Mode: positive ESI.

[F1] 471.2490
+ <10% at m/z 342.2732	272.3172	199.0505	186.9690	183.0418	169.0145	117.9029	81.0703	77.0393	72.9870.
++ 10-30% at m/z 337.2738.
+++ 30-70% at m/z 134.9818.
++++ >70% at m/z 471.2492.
C22H41NaO7P+; most likely C22H41O7P as [M+Na]+. No structure assigned. This scan alone may not settle the call. Estimated probability 0.89. tR 7.3 min.
Candidates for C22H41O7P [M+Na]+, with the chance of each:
CCCCCC=CCC=CCCCCCCCC(=O)OCC(O)COP(=O)(O)OC: 0.37
CCCCCC=CCC=CCCCCCCCC(=O)OC(CO)COP(=O)(O)OC (in silico): 0.04
other: 0.59

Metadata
Species: Mus musculus
Instrument: Q Exactive
Sample: extract: methanol-water (1:1); method: reverse phase C18, positive ESI, Q Exactive; material: ileum
Study: ABX 3D Mouse Plates 1-16
Accession: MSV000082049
